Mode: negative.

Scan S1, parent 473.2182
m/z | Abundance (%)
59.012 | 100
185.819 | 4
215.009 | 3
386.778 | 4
Ion formula probably C26H33O8-. A better scan would help confirm this. RT = 1.7 min

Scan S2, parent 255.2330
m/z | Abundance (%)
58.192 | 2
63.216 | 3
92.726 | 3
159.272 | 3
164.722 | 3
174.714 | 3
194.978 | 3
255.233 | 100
Ion formula probably C16H31O2-. A better scan would help confirm this. RT = 1.8 min

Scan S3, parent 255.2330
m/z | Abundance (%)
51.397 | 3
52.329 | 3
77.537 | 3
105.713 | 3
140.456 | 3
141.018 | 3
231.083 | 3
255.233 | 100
Ion formula C16H31O2-; adduct and structure open. A better scan would help confirm this. RT = 2.0 min

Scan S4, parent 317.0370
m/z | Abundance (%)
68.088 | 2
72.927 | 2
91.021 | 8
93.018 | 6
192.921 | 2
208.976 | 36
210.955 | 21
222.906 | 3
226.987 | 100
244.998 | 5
Likely inorganic or metal-containing ion. Confidence 0.80. RT = 2.0 min

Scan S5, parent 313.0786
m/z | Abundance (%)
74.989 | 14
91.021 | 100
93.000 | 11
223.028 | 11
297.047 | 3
Formula candidates: C14H18ClN2O2S- 0.31. RT = 2.1 min

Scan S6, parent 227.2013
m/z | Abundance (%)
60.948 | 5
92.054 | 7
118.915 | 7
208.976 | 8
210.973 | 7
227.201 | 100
Ion formula probably C14H27O2-. RT = 2.1 min

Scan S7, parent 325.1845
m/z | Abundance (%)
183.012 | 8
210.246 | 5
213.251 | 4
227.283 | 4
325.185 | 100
Likely formula C18H30O3S ([M-H]-, ion C18H29O3S-). RT = 2.2 min

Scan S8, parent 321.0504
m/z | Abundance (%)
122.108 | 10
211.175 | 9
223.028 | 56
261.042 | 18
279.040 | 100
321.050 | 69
Losses from the precursor: C2H2O to 279.040. Formula candidates: C10H14N2O8P- 0.08; C11H14ClN2O7- 0.08. RT = 2.2 min

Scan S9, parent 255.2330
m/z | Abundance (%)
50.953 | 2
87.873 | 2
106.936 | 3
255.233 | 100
Ion formula C16H31O2-; adduct and structure open. RT = 2.2 min

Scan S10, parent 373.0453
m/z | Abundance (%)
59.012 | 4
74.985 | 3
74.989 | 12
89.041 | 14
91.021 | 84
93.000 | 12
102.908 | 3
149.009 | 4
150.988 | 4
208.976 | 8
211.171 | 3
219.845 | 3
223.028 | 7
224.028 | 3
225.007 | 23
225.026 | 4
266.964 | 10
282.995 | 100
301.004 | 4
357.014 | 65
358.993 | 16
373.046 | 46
Formula candidates: C12H13N4O8S- 0.16. RT = 2.3 min

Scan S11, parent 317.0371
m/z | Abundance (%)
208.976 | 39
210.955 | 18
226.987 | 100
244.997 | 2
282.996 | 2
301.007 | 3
Likely inorganic or metal-containing ion. Confidence 0.80. RT = 2.3 min

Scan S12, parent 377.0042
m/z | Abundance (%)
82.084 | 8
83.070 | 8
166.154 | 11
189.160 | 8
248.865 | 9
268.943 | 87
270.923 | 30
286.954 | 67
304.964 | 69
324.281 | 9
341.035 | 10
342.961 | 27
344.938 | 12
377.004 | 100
Likely inorganic or metal-containing ion. Confidence 0.80. RT = 2.3 min

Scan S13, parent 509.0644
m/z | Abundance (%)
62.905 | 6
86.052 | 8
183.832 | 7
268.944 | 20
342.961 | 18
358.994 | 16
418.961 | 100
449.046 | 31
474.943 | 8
Likely inorganic or metal-containing ion. Confidence 0.80. The spectrum may be mixed. RT = 2.4 min

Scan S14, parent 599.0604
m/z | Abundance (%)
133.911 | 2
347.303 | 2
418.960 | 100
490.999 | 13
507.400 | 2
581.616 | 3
Likely inorganic or metal-containing ion. Confidence 0.65. RT = 2.4 min

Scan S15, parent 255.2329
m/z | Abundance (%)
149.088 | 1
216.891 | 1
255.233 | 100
Ion formula probably C16H31O2-. A better scan would help confirm this. RT = 2.4 min

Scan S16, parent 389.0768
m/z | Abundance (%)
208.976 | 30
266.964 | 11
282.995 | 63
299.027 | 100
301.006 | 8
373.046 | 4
Formula candidates: C13H17N4O8S- 0.45. RT = 2.4 min

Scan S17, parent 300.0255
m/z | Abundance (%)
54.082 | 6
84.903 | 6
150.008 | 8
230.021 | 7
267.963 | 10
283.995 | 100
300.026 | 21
Ion formula probably C16H11ClNOS-. A better scan would help confirm this. Confidence 0.88. RT = 2.5 min.
Structure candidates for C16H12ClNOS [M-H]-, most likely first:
- CC1=C(C(=O)c2ccccc2)Sc2cc(Cl)ccc2N1: 0.07
- (7-chloro-1H-indol-3-yl)-(2-methylsulfanylphenyl)methanone, CSc1ccccc1C(=O)c1c[nH]c2c(Cl)cccc12: 0.04
- (4-chloro-1H-indol-3-yl)-(2-methylsulfanylphenyl)methanone, CSc1ccccc1C(=O)c1c[nH]c2cccc(Cl)c12: 0.03
- something else: 0.86

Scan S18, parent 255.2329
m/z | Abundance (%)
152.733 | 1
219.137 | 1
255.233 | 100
Ion formula probably C16H31O2-. A better scan would help confirm this. RT = 2.5 min

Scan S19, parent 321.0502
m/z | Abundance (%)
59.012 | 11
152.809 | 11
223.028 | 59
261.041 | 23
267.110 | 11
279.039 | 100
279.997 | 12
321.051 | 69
Losses from the precursor: C2H2O to 279.039. RT = 2.6 min

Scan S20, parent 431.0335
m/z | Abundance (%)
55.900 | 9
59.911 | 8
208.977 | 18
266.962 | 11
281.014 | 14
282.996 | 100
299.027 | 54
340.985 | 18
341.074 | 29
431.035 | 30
Formula candidates: C13H19O12S2- 0.66; C14H15N4O8S2- 0.13. Assuming C13H19O12S2-: assigned ions: 341.074 C11H17O12-, 208.977 C5H5O7S-. RT = 2.6 min

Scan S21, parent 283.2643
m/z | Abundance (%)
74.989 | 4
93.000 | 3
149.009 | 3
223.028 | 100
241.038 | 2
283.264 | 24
Ion formula probably C18H35O2-. Much of the strong signal is not assigned to this ion. RT = 2.6 min

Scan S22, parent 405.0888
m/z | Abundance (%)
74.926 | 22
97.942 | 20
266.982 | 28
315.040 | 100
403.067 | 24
Formula candidates: C16H23O8P2- 0.10. RT = 2.6 min

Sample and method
Sample origin: Homo sapiens
Mass spectrometer: Thermo Scientific Q Exactive Orbitrap
Study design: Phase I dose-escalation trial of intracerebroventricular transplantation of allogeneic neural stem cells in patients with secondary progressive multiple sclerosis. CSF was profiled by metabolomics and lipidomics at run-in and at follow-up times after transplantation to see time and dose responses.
Sample: treatment: intracerebroventricular transplantation of allogeneic neural stem cells; clinical group: secondary progressive multiple sclerosis; method: lipidomics negative mode; time: run-in start (before transplantation); material: cerebrospinal fluid
Data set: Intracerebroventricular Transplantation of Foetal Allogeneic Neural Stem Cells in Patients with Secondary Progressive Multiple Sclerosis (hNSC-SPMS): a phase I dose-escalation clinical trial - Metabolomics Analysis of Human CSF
